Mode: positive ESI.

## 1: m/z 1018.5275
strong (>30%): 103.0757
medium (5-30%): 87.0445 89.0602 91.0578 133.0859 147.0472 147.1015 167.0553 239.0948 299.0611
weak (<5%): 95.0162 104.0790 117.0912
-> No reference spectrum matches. Formula: undetermined. By mass alone: 103.0757 C5H11O2+, 89.0602 C4H9O2+, 87.0445 C4H7O2+. Observed at 580 s.

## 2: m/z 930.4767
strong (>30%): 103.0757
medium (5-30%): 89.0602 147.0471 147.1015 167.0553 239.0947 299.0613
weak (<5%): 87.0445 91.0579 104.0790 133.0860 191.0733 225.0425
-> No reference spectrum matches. Formula: undetermined. By mass alone: 103.0757 C5H11O2+, 89.0602 C4H9O2+. Observed at 581 s.

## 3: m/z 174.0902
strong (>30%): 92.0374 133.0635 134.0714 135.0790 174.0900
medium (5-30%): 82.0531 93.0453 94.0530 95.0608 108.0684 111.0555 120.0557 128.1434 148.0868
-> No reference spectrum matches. Formula: undetermined. Observed at 590 s.

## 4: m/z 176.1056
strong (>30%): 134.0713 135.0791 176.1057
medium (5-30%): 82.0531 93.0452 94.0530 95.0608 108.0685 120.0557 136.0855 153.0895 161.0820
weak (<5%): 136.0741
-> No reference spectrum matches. Formula: undetermined. By mass alone: 134.0713 C7H8N3+. Observed at 595 s.

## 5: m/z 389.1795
strong (>30%): 149.0233 [C8H5O3+] 155.0702 389.1798 [C18H29O9+ precursor]
medium (5-30%): 83.0498 [C5H7O+] 111.0444 [C6H7O2+] 156.0733 173.0809 [C8H13O4+] 217.1067 [C10H17O5+ (C8H12O4 lost)]
weak (<5%): 127.0756 [C7H11O2+] 129.0548 [C6H9O3+] 167.0337 [C8H7O4+]
-> [M+H]+ of C18H28O9; best candidate, uncertain: 1,4,7,14,17-pentaoxacyclotricosane-8,13,18,23-tetrone, O=C1CCCCC(=O)OCCOC(=O)CCCCC(=O)OCCOCCO1. (p = 0.65). Observed at 599 s.
Possible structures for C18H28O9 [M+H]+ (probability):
0.65 1,4,7,14,17-pentaoxacyclotricosane-8,13,18,23-tetrone, O=C1CCCCC(=O)OCCOC(=O)CCCCC(=O)OCCOCCO1
0.35 something else

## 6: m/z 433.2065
strong (>30%): 155.0701 433.2065 [C20H33O10+ precursor]
medium (5-30%): 83.0497 [C5H7O+] 111.0443 [C6H7O2+] 156.0734 173.0807 [C8H13O4+] 217.1068 [C10H17O5+] 389.1801 [C18H29O9+ (C2H4O lost)]
weak (<5%): 127.0754 [C7H11O2+] 129.0547 [C6H9O3+]
-> [M+H]+ of C20H32O10; best candidate, uncertain: 1,4,7,14,17,20-hexaoxacyclohexacosane-8,13,21,26-tetrone, O=C1CCCCC(=O)OCCOCCOC(=O)CCCCC(=O)OCCOCCO1. Class: Carboxylic acids and derivatives. (p = 0.67). Observed at 602 s.
Possible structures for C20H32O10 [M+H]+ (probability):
0.67 1,4,7,14,17,20-hexaoxacyclohexacosane-8,13,21,26-tetrone, O=C1CCCCC(=O)OCCOCCOC(=O)CCCCC(=O)OCCOCCO1
0.33 something else

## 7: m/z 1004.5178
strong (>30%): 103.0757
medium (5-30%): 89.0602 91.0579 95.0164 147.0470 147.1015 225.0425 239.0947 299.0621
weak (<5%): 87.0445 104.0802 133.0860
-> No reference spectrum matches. Formula: undetermined. By mass alone: 103.0757 C5H11O2+, 89.0602 C4H9O2+. Observed at 607 s.

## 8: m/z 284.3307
strong (>30%): 284.3306 [C19H42N+ precursor]
medium (5-30%): 186.2216 [C12H28N+ (C7H14 lost)]
weak (<5%): 99.0808 102.1282 [C6H16N+ (C13H26 lost)] 110.0728 122.0730 163.0995 172.2082 187.2252 202.1115 233.8998 238.8821 243.1392 261.8945
-> Ion formula probably C19H42N+. A better scan would help confirm this. (p = 0.81). Observed at 617 s.

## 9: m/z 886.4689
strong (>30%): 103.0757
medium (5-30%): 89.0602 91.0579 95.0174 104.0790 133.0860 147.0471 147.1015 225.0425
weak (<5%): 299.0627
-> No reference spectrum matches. Formula: undetermined. By mass alone: 103.0757 C5H11O2+, 89.0602 C4H9O2+. Observed at 617 s.

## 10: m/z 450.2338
strong (>30%): 155.0701 433.2063 [C20H33O10+ (NH3 lost)]
medium (5-30%): 111.0443 [C6H7O2+] 156.0735 173.0807 [C8H13O4+] 217.1067 [C10H17O5+] 389.1801 [C18H29O9+ (C2H7NO lost)] 434.2098
weak (<5%): 83.0496 [C5H7O+]
-> Likely 1,4,7,14,17,20-hexaoxacyclohexacosane-8,13,21,26-tetrone, O=C1CCCCC(=O)OCCOCCOC(=O)CCCCC(=O)OCCOCCO1 (C20H32O10, [M+NH4]+). Class: Carboxylic acids and derivatives. (p = 0.74). Observed at 621 s.
Possible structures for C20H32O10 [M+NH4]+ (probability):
0.74 1,4,7,14,17,20-hexaoxacyclohexacosane-8,13,21,26-tetrone, O=C1CCCCC(=O)OCCOCCOC(=O)CCCCC(=O)OCCOCCO1
0.26 something else

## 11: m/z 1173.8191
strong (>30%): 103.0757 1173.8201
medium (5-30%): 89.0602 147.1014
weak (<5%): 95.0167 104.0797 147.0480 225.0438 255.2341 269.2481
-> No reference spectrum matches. Formula: undetermined. By mass alone: 103.0757 C5H11O2+, 89.0602 C4H9O2+. Observed at 624 s.

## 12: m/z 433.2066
strong (>30%): 155.0701
medium (5-30%): 83.0497 [C5H7O+] 111.0443 [C6H7O2+] 127.0754 [C7H11O2+] 156.0734 173.0807 [C8H13O4+] 217.1068 [C10H17O5+] 389.1801 [C18H29O9+ (C2H4O lost)] 433.2065 [C20H33O10+ precursor]
weak (<5%): 129.0547 [C6H9O3+]
-> [M+H]+ of C20H32O10; best candidate, uncertain: 1,4,7,14,17,20-hexaoxacyclohexacosane-8,13,21,26-tetrone, O=C1CCCCC(=O)OCCOCCOC(=O)CCCCC(=O)OCCOCCO1. (p = 0.67). Observed at 626 s.
Possible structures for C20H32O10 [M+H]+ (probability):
0.67 1,4,7,14,17,20-hexaoxacyclohexacosane-8,13,21,26-tetrone, O=C1CCCCC(=O)OCCOCCOC(=O)CCCCC(=O)OCCOCCO1
0.33 something else

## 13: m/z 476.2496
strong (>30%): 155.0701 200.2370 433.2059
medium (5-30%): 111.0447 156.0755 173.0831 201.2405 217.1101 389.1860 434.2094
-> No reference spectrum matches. Tentative formulas, best first: C22H38NO10+ (score 0.38, explains 71%). By mass alone: 111.0447 C6H7O2+. Observed at 628 s.

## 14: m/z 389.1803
strong (>30%): 149.0233 [C8H5O3+] 155.0702 389.1801 [C18H29O9+ precursor]
medium (5-30%): 83.0497 [C5H7O+] 111.0443 [C6H7O2+] 129.0546 [C6H9O3+] 156.0734 173.0807 [C8H13O4+] 217.1068 [C10H17O5+ (C8H12O4 lost)]
weak (<5%): 127.0757 [C7H11O2+] 167.0338 [C8H7O4+]
-> [M+H]+ of C18H28O9; best candidate, uncertain: 1,4,7,14,17-pentaoxacyclotricosane-8,13,18,23-tetrone, O=C1CCCCC(=O)OCCOC(=O)CCCCC(=O)OCCOCCO1. (p = 0.65). Observed at 629 s.
Possible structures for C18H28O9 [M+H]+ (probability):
0.65 1,4,7,14,17-pentaoxacyclotricosane-8,13,18,23-tetrone, O=C1CCCCC(=O)OCCOC(=O)CCCCC(=O)OCCOCCO1
0.35 something else

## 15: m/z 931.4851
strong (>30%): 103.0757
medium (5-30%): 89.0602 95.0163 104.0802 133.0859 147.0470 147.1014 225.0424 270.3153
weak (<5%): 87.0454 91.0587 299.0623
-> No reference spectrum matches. Formula: undetermined. By mass alone: 103.0757 C5H11O2+, 89.0602 C4H9O2+. Observed at 629 s.

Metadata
Species: Homo sapiens
Instrument: Q Exactive
Preparation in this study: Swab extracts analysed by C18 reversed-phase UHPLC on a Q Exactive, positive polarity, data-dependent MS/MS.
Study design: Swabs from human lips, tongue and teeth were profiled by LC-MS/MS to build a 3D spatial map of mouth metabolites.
Material: mouth swab
Method: C18 RP-UHPLC, Q Exactive, positive mode
Project: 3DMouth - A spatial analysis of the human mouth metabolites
